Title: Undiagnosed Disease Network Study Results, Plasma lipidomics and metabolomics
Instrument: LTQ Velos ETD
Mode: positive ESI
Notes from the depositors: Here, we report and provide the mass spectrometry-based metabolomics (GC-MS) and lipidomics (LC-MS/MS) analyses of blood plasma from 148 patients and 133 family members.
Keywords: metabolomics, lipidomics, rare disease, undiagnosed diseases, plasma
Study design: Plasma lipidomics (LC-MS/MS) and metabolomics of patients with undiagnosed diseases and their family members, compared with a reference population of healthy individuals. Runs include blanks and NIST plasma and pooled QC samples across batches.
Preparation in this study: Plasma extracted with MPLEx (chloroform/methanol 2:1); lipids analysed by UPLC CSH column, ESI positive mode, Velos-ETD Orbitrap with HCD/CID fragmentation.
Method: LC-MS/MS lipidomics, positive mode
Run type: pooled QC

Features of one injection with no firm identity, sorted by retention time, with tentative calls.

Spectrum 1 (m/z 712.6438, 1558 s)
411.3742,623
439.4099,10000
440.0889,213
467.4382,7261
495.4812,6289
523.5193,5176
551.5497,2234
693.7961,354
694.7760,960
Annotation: Composition C43H86NO6+; not identified further. A better scan would help confirm this. Some main peaks are unassigned, so the spectrum may be mixed.

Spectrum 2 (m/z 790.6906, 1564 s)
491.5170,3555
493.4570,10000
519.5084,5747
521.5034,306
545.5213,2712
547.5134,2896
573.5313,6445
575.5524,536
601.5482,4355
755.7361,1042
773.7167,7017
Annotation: Composition C49H92NO6+; not identified further. A better scan would help confirm this.

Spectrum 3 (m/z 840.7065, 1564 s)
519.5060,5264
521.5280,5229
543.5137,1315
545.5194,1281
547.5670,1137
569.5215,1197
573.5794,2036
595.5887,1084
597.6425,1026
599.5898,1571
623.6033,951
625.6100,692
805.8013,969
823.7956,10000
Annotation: Tentative composition C53H94NO6+.

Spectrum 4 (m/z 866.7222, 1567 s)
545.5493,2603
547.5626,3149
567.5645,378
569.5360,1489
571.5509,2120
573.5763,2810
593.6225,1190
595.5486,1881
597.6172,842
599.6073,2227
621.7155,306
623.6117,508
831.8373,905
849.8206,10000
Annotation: Tentative composition C55H96NO6+.

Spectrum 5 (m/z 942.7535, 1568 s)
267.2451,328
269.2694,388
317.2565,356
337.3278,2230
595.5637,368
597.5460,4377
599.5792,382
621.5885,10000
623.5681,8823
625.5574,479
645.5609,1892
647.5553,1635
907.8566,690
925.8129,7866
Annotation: Tentative composition C61H100NO6+. A better scan would help confirm this.

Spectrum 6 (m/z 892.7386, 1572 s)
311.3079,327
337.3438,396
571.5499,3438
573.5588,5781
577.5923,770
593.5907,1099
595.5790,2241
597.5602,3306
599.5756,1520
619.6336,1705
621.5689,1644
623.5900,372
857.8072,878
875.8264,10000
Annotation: Tentative composition C57H98NO6+. Likely class: Glycerolipids. (p = 0.76).
Fragment ions: 599.5756 C41H75O2+; 597.5602 C41H73O2+; 595.5790 C42H75O+; 593.5907 C42H75N+•; 577.5923 C39H77O2+; 573.5588 C39H73O2+

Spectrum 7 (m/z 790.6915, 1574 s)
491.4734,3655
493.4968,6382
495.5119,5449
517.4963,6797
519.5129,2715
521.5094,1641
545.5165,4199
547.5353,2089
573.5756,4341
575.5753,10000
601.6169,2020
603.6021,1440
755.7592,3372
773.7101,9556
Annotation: Tentative composition C49H92NO6+. (p = 0.64).
Fragment ions: 575.5753 C39H75O2+; 545.5165 C36H67NO2+•; 519.5129 C35H67O2+; 517.4963 C35H65O2+; 495.5119 C33H67O2+; 493.4968 C33H65O2+

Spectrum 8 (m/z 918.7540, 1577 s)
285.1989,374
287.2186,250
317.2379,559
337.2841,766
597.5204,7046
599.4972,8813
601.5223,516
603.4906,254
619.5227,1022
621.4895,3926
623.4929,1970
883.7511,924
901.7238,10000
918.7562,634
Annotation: Composition C59H100NO6+; not identified further.

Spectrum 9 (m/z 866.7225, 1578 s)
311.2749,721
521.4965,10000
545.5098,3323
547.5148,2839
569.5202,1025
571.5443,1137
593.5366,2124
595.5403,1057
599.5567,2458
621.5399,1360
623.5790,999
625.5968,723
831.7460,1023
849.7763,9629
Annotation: Tentative composition C55H96NO6+. Likely class: Glycerolipids. (p = 0.86).
Fragment ions: 599.5567 C44H71+; 571.5443 C39H71O2+; 545.5098 C40H65+; 521.4965 C37H63N+•

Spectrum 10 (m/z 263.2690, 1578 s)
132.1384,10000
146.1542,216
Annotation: Tentative composition C14H35N2O2+. (p = 0.74).
Fragment ions: 132.1384 C7H18NO+

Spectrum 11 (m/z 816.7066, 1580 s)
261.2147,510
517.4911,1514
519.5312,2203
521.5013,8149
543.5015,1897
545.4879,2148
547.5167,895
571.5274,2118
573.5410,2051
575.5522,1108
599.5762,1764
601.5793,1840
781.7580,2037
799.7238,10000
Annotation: Tentative composition C51H94NO6+.

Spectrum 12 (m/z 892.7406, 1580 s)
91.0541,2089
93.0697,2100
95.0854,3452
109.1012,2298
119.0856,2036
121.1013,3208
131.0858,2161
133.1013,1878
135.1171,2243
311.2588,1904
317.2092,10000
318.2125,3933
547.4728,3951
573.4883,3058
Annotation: Composition C57H98NO6+; not identified further. Likely class: Glycerolipids. (p = 0.91).
Fragment ions: 573.4883 C37H65O4+; 547.4728 C35H63O4+; 311.2588 C19H35O3+; 135.1171 C10H15+; 133.1013 C10H13+; 131.0858 C10H11+; 121.1013 C9H13+; 119.0856 C9H11+; 109.1012 C8H13+; 95.0854 C7H11+; 93.0697 C7H9+; 91.0541 C7H7+

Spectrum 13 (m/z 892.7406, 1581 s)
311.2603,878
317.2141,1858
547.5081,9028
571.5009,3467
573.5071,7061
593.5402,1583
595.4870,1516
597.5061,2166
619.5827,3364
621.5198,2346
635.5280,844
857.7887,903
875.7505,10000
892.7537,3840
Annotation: Tentative composition C57H98NO6+. A better scan would help confirm this. (p = 0.74).
Fragment ions: 619.5827 C44H75O+; 573.5071 C34H69O6+; 547.5081 C36H67O3+; 317.2141 C23H27N+•

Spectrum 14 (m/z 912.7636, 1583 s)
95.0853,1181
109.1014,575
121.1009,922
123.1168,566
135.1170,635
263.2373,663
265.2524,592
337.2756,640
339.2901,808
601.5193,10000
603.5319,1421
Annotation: Tentative composition C57H102NO7+.
Fragment ions: 601.5193 C39H69O4+; 339.2901 C21H39O3+; 265.2524 C18H33O+; 263.2373 C18H31O+; 135.1170 C10H15+; 123.1168 C9H15+; 121.1009 C9H13+; 109.1014 C8H13+; 95.0853 C7H11+

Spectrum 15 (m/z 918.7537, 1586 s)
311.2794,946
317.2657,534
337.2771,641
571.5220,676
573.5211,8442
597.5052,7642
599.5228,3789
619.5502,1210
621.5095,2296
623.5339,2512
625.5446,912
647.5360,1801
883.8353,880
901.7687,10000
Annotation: Tentative composition C59H100NO6+.
